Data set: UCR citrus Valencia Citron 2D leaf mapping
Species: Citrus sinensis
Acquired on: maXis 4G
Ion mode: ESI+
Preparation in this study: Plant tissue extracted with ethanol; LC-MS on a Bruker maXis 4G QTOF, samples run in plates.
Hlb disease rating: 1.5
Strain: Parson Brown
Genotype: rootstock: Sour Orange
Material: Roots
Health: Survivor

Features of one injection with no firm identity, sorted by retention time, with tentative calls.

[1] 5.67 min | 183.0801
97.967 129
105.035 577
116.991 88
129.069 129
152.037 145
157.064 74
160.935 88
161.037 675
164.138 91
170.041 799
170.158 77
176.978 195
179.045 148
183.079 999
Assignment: Composition C13H11O+; not identified further. A better scan would help confirm this. Much of the strong signal is not assigned to this ion.

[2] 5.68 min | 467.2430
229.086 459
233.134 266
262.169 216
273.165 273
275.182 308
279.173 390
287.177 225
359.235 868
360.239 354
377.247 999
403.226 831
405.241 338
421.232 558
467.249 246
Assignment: Ion formula probably C28H35O6+.
Peak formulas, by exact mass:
- m/z 405.241 C27H33O3+ (CH2O3 lost)
- m/z 403.226 C27H31O3+ (CH2O2 + H2O lost)
- m/z 377.247 C26H33O2+ (C2H2O4 lost)
- m/z 359.235 C26H31O+
- m/z 287.177 C22H23+
- m/z 279.173 C20H23O+
- m/z 275.182 C21H23+
- m/z 273.165 C21H21+
- m/z 233.134 C18H17+
- m/z 229.086 C14H13O3+

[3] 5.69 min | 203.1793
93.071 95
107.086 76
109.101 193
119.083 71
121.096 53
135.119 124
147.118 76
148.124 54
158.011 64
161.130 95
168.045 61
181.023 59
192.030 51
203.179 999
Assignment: Composition C15H23+; not identified further.

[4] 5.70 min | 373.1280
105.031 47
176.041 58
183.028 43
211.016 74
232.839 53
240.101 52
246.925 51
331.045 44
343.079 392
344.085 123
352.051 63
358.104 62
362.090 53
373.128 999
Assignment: Composition C20H21O7+; not identified further. A better scan would help confirm this.

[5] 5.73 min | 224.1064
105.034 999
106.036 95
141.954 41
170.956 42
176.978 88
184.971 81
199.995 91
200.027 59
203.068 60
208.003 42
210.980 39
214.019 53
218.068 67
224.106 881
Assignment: Composition C15H14NO+; not identified further. A better scan would help confirm this.
Peak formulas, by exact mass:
- m/z 224.106 C15H14NO+ precursor
- m/z 105.034 C7H5O+

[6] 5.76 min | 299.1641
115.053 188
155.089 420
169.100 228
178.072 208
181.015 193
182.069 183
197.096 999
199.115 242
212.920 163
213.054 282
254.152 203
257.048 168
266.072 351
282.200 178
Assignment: Composition C19H23O3+; not identified further. Much of the strong signal is not assigned to this ion.

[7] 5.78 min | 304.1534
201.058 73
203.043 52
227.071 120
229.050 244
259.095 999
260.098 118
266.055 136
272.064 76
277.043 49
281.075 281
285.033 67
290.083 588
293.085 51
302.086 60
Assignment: Ion formula probably C17H22NO4+. Much of the strong signal is not assigned to this ion.

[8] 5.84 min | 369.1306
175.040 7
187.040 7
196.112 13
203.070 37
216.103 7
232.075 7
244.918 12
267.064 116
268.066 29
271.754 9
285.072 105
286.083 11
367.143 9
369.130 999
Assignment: Likely formula C19H22O6 ([M+Na]+, ion C19H22NaO6+). A better scan would help confirm this.
Peak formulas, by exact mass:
- m/z 369.130 C19H22NaO6+ precursor
- m/z 285.072 C14H14NaO5+ (C5H8O lost)
- m/z 203.070 C12H11O3+
- m/z 187.040 C11H7O3+
- m/z 175.040 C10H7O3+
